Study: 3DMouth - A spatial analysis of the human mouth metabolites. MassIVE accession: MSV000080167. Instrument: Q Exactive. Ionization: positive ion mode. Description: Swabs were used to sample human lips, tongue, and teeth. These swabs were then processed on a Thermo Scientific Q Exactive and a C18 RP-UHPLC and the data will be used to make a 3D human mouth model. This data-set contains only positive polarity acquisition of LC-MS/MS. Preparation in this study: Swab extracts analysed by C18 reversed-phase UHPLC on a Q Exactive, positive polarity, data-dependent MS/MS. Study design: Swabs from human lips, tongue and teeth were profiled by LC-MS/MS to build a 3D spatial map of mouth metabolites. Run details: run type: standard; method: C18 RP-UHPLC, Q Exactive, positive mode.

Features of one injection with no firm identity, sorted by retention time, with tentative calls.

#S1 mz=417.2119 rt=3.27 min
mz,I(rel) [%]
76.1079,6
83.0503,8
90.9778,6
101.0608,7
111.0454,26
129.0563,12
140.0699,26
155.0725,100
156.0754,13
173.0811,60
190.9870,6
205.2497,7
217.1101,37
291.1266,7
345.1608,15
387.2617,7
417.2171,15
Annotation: C20H33O9+; most likely C20H32O9 as [M+H]+. No structure assigned.
Assigned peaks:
- 417.2171 precursor
- 217.1101 C10H17O5+
- 173.0811 C8H13O4+
- 155.0725 C8H11O3+
- 129.0563 C6H9O3+
- 111.0454 C6H7O2+
- 101.0608 C5H9O2+
- 83.0503 C5H7O+
Structure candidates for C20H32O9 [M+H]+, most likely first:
- O=C1CCCCC(=O)OCCOCCOC(=O)CCCCC(=O)OCCCCO1 (in silico): 0.12
- CC1CCOC(=O)CCCCC(=O)OCCOCCOC(=O)CCCCC(=O)O1 (in silico): 0.03
- none of these: 0.85

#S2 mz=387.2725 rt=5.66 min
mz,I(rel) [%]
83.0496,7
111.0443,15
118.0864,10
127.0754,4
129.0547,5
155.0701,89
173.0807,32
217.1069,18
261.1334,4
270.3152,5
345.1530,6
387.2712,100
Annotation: C19H40NaO6+; most likely C19H40O6 as [M+Na]+. No structure assigned. Likely class: Organooxygen compounds. Another ion of the same compound would help confirm this.
Assigned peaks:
- 387.2712 precursor
- 261.1334 C10H22NaO6+ (C9H18 lost)
- 217.1069 C8H18NaO5+ (C11H22O lost)
- 111.0443 C6H7O2+
- 83.0496 C5H7O+

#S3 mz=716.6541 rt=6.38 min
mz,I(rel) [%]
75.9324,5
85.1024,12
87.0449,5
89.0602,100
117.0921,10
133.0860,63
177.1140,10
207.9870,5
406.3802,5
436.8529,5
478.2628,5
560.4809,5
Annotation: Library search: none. Formula: undetermined. Fragments with one fitting formula: 89.0602 C4H9O2+, 85.1024 C6H13+. Commonly read as 89.0602 (polyethylene glycol unit), though other structures fit.

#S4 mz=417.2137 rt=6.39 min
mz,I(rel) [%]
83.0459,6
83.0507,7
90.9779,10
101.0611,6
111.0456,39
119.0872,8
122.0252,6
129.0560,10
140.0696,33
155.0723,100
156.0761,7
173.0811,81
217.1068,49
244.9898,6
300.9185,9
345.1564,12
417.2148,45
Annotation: C20H33O9+; most likely C20H32O9 as [M+H]+. No structure assigned.
Assigned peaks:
- 417.2148 precursor
- 345.1564 C16H25O8+ (C4H8O lost)
- 217.1068 C10H17O5+
- 173.0811 C8H13O4+
- 155.0723 C8H11O3+
- 129.0560 C6H9O3+
- 119.0872 C9H11+
- 111.0456 C6H7O2+
- 101.0611 C5H9O2+
- 83.0507 C5H7O+
Structure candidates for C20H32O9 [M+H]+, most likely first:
- O=C1CCCCC(=O)OCCOCCOC(=O)CCCCC(=O)OCCCCO1 (in silico): 0.12
- CC1CCOC(=O)CCCCC(=O)OCCOCCOC(=O)CCCCC(=O)O1 (in silico): 0.03
- none of these: 0.85

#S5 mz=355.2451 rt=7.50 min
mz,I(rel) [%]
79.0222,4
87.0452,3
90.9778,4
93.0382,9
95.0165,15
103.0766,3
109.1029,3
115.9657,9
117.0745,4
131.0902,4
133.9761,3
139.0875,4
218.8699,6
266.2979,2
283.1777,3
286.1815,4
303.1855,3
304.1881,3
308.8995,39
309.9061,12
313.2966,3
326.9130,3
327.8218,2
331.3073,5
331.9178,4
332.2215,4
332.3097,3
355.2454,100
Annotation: Ion formula probably C18H36NaO5+. Another ion of the same compound would help confirm this.

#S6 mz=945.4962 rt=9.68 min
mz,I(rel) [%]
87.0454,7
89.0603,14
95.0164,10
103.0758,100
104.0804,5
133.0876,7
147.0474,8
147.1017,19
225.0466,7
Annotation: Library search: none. Formula: undetermined. Fragments with one fitting formula: 89.0603 C4H9O2+, 87.0454 C4H7O2+.

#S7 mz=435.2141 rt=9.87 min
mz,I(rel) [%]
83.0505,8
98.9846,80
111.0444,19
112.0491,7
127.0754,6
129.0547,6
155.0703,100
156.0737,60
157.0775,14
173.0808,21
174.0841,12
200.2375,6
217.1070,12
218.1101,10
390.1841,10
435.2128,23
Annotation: Ion formula probably C20H33O10+. The selected precursor is its M+2 isotope peak.

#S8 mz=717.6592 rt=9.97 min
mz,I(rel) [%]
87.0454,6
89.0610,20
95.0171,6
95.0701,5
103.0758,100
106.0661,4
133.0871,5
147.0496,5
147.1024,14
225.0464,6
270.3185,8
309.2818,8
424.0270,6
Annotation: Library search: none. Formula: undetermined. Fragments with one fitting formula: 89.0610 C4H9O2+, 87.0454 C4H7O2+. Commonly read as 89.0610 (polyethylene glycol unit), though other structures fit.

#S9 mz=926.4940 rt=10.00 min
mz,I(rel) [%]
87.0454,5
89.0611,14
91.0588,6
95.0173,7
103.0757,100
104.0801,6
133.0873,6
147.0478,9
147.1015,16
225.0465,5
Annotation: Ion formula probably C43H76NO20+.
Assigned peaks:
- 147.1015 C7H15O3+
- 133.0873 C6H13O3+
- 103.0757 C5H11O2+
- 89.0611 C4H9O2+
- 87.0454 C4H7O2+
